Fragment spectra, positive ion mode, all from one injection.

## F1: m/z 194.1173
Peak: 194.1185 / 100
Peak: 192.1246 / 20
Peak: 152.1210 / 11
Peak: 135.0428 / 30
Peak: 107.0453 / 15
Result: Precursor loses C3H9N to 135.0428. Ion formula probably C11H16NO2+. tR 10.7 min.

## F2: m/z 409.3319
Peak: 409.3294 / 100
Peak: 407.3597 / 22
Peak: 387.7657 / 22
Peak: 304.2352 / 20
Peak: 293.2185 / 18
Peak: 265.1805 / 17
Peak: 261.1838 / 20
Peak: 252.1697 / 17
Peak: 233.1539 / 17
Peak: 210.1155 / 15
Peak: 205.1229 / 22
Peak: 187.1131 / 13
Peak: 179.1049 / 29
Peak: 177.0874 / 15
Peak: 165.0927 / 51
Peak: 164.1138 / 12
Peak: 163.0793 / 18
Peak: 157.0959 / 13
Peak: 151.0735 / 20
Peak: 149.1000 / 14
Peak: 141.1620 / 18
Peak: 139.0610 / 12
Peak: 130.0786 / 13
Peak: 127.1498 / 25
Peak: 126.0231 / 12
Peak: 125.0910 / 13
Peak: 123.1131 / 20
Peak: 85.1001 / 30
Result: Ion formula probably C25H45O4+. A better scan would help confirm this. Much of the strong signal is not assigned to this ion. tR 10.7 min.

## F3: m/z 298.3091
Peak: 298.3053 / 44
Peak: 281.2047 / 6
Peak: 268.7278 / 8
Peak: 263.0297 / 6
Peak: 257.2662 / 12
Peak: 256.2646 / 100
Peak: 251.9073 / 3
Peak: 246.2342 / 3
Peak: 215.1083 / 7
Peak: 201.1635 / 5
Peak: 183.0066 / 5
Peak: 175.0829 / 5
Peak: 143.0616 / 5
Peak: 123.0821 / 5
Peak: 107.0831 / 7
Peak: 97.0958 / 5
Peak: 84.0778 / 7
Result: Ion formula C19H40NO+; adduct and structure open. A better scan would help confirm this. tR 10.8 min.

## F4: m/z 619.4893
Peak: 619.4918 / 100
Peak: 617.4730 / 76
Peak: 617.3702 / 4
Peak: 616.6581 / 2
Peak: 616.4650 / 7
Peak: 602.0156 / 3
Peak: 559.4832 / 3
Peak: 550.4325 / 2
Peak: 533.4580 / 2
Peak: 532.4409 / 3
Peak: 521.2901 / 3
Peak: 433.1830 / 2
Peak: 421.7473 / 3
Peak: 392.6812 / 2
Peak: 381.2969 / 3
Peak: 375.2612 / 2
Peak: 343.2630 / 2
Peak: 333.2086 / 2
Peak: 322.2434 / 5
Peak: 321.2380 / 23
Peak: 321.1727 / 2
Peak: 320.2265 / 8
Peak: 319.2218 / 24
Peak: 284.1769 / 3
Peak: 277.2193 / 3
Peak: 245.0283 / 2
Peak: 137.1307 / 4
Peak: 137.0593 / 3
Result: Ion formula probably C36H68NaO6+. Another ion of the same compound would help confirm this. tR 10.8 min.

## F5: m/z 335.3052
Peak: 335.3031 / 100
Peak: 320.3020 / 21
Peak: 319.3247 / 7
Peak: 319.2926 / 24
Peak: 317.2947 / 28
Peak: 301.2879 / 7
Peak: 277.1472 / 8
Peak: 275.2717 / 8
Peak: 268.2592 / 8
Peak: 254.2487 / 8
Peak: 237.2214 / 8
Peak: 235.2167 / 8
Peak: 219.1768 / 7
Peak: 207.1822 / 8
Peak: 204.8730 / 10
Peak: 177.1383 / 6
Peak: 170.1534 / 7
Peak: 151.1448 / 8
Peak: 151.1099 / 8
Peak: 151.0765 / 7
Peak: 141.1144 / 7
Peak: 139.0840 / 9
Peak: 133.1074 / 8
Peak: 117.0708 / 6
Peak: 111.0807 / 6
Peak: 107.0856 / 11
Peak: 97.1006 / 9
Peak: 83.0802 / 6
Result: Precursor loses H2O to 317.2947. Small ions: 111.0807 C7H11O+, 107.0856 C8H11+, 97.1006 C7H13+. No confident formula. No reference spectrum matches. tR 10.8 min.

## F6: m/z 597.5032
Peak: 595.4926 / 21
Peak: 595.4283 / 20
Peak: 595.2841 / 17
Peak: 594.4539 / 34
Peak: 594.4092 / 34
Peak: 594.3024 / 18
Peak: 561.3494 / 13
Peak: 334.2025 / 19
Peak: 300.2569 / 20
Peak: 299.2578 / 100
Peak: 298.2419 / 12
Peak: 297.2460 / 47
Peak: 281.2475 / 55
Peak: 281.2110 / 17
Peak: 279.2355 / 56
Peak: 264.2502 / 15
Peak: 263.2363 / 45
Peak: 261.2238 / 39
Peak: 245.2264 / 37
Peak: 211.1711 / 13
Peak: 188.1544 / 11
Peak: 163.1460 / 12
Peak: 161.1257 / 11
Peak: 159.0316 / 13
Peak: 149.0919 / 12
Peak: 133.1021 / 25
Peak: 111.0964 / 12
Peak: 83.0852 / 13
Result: Possibly a dimer of the ion at 299.2578. Small ions: 149.0919 C5H13N2O3+, 83.0852 C6H11+. No confident formula. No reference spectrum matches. tR 10.8 min.

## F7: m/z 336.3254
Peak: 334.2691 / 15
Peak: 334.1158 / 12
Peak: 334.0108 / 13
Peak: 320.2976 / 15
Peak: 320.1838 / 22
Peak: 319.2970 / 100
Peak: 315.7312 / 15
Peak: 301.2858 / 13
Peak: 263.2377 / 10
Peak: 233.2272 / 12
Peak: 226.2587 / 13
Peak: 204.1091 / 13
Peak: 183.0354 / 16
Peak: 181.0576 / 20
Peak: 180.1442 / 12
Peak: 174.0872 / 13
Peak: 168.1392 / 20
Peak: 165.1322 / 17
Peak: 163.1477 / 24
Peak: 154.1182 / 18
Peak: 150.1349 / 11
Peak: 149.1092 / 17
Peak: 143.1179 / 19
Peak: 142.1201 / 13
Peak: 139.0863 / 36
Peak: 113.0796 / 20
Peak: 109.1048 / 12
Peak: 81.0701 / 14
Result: Ion formula probably C22H42NO+. A better scan would help confirm this. tR 10.8 min.

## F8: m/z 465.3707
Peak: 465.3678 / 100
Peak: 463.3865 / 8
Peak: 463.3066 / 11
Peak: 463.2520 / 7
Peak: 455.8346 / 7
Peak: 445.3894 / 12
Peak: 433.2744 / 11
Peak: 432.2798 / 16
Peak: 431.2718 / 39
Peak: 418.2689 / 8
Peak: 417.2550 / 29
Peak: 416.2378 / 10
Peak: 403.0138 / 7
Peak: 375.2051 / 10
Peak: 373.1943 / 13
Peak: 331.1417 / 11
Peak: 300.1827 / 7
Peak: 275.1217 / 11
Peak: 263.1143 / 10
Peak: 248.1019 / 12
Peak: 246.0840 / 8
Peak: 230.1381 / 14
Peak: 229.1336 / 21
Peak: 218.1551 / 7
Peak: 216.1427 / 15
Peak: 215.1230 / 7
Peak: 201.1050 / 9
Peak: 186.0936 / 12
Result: Ion formula probably C30H50NaO2+. Another ion of the same compound would help confirm this. tR 10.8 min.

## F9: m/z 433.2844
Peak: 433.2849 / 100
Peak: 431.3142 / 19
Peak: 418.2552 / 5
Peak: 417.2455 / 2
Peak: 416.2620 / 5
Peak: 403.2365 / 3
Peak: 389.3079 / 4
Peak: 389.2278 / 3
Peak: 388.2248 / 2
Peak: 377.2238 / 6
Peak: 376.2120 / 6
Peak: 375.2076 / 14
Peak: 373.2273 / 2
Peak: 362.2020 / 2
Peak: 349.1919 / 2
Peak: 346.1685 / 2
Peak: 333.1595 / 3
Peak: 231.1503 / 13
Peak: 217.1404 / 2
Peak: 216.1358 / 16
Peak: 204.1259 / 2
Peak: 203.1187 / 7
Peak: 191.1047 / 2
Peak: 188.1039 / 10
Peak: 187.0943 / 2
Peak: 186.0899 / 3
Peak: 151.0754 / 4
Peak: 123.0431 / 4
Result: Ion formula probably C28H37N2O2+. A better scan would help confirm this. tR 10.9 min.

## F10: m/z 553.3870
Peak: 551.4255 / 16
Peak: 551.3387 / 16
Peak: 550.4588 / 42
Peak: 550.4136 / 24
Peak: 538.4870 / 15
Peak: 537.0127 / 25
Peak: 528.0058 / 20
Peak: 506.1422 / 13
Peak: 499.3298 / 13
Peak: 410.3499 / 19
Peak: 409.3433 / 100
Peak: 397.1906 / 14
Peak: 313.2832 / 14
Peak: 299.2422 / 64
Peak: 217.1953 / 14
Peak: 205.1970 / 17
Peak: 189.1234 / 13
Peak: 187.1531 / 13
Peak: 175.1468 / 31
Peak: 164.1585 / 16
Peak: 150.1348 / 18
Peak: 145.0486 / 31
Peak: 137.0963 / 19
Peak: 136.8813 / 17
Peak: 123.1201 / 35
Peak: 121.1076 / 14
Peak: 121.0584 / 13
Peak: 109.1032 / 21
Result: Ion formula probably C35H53O5+. A better scan would help confirm this. Much of the strong signal is not assigned to this ion. tR 10.9 min.

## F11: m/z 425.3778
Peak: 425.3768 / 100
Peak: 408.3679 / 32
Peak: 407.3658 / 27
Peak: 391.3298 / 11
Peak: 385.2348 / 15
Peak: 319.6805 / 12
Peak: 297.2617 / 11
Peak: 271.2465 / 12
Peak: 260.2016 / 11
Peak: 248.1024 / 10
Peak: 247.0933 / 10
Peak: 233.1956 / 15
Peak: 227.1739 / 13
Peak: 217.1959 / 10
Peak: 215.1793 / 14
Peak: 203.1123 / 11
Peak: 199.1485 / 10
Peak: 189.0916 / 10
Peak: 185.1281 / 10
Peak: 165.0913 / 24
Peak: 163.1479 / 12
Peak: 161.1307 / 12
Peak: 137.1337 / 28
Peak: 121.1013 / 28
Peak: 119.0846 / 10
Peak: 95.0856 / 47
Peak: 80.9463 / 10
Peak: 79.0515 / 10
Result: Ion formula C30H49O+; adduct and structure open. tR 10.9 min.

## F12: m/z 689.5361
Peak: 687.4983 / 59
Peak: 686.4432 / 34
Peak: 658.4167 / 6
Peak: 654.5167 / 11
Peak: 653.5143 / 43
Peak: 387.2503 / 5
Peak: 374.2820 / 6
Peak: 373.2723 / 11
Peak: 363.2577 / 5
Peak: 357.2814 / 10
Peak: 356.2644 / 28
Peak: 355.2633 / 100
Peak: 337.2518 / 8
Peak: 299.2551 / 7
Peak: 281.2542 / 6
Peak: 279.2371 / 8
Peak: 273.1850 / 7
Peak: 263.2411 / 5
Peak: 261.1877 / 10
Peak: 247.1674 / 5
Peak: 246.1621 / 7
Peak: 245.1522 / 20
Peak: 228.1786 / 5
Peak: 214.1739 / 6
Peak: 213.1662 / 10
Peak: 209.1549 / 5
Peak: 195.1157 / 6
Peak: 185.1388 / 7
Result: Precursor loses 2 H2O to 653.5143. Ion formula C42H73O7+; adduct and structure open. A better scan would help confirm this. tR 10.9 min.

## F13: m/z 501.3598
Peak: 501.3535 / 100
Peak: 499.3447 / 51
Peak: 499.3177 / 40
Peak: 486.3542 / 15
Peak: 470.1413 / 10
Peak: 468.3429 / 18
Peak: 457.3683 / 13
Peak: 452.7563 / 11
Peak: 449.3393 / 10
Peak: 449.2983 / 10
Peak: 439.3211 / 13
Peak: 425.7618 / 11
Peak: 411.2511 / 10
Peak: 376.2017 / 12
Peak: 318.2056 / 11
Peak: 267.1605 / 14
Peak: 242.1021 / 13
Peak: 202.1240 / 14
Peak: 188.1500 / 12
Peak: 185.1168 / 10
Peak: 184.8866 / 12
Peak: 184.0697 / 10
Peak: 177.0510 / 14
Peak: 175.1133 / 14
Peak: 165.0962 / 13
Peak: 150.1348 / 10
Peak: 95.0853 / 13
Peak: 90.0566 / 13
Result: Small ions: 95.0853 C7H11+. No confident formula. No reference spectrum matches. tR 10.9 min.

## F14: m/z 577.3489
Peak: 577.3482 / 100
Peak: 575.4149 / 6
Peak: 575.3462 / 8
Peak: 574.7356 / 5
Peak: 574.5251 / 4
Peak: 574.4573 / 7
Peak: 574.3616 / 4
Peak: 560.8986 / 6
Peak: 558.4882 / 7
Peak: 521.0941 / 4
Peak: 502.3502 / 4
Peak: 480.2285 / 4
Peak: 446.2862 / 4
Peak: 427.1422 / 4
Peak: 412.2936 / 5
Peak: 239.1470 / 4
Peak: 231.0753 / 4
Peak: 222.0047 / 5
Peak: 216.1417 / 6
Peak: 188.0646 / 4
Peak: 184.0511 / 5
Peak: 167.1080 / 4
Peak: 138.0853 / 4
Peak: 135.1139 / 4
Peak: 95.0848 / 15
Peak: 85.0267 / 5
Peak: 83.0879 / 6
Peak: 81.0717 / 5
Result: Ion formula probably C34H50NaO6+. Another ion of the same compound would help confirm this. tR 10.9 min.

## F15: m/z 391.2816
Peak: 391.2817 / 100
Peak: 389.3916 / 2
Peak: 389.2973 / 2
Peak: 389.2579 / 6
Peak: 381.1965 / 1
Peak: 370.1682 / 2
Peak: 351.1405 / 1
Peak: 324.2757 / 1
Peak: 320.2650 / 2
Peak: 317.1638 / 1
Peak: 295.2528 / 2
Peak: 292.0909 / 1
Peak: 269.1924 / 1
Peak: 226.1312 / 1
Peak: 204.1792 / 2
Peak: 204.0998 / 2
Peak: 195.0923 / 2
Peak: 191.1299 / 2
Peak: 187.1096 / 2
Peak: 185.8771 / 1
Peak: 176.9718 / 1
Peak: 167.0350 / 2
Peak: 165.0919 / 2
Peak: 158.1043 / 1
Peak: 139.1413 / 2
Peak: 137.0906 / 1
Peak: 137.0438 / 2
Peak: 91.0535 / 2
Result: Ion formula probably C22H40NaO4+. Another ion of the same compound would help confirm this. tR 11.0 min.

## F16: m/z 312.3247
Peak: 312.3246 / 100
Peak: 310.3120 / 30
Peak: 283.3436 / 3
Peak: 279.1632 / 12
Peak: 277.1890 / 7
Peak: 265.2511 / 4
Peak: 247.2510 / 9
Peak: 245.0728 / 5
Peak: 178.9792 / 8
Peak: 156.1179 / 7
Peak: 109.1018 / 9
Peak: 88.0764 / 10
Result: Ion formula probably C20H42NO+. A better scan would help confirm this. tR 11.0 min.

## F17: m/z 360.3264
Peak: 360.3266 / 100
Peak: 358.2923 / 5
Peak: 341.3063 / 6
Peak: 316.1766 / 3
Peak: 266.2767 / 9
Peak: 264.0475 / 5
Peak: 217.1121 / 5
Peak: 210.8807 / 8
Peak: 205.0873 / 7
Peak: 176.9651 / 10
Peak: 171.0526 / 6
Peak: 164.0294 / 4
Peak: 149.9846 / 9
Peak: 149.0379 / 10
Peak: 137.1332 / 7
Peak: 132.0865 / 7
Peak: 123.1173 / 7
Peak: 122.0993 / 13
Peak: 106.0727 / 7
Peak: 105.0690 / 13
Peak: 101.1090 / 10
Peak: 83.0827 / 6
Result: Ion formula C24H42NO+; adduct and structure open. A better scan would help confirm this. tR 11.0 min.

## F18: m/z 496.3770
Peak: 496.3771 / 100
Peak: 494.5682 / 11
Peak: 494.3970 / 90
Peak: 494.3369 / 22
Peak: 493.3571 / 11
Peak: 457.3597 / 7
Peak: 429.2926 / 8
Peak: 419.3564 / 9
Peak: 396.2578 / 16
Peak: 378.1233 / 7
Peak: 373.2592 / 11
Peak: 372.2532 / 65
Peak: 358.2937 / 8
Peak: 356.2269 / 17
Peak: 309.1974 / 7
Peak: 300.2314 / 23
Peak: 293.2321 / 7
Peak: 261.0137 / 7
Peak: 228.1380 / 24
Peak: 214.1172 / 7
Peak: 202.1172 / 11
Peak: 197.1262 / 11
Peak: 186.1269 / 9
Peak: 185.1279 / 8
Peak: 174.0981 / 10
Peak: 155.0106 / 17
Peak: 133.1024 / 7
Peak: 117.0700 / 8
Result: Ion formula probably C32H50NO3+. A better scan would help confirm this. tR 11.1 min.

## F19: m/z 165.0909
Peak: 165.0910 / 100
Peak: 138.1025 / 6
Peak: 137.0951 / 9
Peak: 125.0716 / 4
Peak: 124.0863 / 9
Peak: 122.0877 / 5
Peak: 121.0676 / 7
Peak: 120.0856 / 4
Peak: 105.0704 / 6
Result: Precursor loses CO to 137.0951, C2H4O2 to 105.0704. Ion formula probably C10H13O2+. tR 11.1 min.

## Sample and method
Species: Mus musculus
Acquired on: maXis
Time: 4 months
Antibiotics: none
Material: feces
Extract: ethanol-water (9:1)
Health: no IgA
Method: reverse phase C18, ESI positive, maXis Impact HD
Strain: FVB
Treatment: normal chow diet
Study: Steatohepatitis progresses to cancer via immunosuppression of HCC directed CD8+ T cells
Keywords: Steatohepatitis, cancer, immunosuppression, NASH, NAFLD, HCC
